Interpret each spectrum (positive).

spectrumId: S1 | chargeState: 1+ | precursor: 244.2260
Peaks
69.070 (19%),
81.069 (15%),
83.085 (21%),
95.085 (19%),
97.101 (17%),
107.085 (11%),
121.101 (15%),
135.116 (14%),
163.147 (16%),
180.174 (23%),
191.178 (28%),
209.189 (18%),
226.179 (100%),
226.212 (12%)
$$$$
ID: Ion C14H30NO2+, likely [M+H]+ of C14H29NO2; structure open. Confidence 0.73. Eluted at 473 s.
Peak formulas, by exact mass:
  m/z 209.189 C14H25O+
  m/z 191.178 C14H23+
  m/z 180.174 C12H22N+
  m/z 163.147 C12H19+
  m/z 121.101 C9H13+
  m/z 107.085 C8H11+
  m/z 97.101 C7H13+
  m/z 95.085 C7H11+
  m/z 83.085 C6H11+
  m/z 81.069 C6H9+
  m/z 69.070 C5H9+

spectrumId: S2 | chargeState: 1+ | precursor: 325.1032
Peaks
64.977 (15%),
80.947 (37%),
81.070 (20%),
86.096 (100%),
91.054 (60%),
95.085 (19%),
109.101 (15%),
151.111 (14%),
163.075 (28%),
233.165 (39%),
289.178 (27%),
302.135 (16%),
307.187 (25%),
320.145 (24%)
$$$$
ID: Small ions: 151.111 C10H15O+, 109.101 C8H13+, 95.085 C7H11+, 91.054 C7H7+, 86.096 C5H12N+, 81.070 C6H9+. Commonly read as 91.054 (benzyl or tropylium), 86.096 (leucine or isoleucine immonium), though other structures fit. No formula scored well. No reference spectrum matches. Eluted at 479 s.

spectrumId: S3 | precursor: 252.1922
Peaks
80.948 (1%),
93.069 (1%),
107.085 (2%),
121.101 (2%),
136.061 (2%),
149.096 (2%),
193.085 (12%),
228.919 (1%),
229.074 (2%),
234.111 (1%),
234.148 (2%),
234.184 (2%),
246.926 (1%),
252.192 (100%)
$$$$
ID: Ion formula C13H27NNaO2+; adduct and structure open. This ion alone may not settle the call. Eluted at 428 s.

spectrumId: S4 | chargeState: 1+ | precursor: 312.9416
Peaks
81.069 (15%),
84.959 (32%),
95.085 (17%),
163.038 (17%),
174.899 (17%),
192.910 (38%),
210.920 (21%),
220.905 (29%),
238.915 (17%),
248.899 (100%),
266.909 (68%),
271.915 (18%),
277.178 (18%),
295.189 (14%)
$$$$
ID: Small ions: 95.085 C7H11+, 81.069 C6H9+. No formula scored well. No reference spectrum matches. Eluted at 453 s.

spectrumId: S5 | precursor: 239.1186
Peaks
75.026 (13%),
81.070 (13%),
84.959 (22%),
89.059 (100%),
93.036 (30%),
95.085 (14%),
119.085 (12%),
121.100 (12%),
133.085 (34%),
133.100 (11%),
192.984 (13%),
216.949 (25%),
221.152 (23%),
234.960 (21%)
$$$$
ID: Small ions: 133.100 C10H13+, 121.100 C9H13+, 119.085 C9H11+, 95.085 C7H11+, 81.070 C6H9+. No formula scored well. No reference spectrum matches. Eluted at 434 s.

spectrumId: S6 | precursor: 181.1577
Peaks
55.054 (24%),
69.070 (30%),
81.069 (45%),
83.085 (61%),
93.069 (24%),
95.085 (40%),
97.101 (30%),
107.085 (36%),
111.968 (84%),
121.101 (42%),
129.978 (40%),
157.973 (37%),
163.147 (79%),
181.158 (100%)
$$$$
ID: Ion formula C12H21O+; adduct and structure open. Confidence 1.00. Eluted at 414 s.
Peak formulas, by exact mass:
  m/z 181.158 C12H21O+ precursor
  m/z 163.147 C12H19+
  m/z 121.101 C9H13+
  m/z 107.085 C8H11+
  m/z 97.101 C7H13+
  m/z 95.085 C7H11+
  m/z 93.069 C7H9+
  m/z 83.085 C6H11+
  m/z 81.069 C6H9+
  m/z 69.070 C5H9+
  m/z 55.054 C4H7+

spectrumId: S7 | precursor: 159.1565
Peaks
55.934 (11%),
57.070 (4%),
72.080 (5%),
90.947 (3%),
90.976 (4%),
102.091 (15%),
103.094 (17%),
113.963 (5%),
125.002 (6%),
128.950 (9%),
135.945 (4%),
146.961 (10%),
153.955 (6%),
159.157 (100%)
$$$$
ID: Ion formula C9H20NO+; adduct and structure open. The selected precursor is its M+1 isotope peak. Eluted at 460 s.

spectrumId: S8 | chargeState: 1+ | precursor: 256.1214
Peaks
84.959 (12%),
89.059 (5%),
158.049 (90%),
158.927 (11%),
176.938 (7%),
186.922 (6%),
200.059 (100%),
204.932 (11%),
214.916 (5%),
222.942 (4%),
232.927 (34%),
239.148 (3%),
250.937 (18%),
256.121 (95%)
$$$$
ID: Precursor loses C4H8 to 200.059. Small ions: 89.059 C4H9O2+. No formula scored well. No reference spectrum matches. Eluted at 427 s.

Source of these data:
Method: laboratory 30
Run type: blank
Title: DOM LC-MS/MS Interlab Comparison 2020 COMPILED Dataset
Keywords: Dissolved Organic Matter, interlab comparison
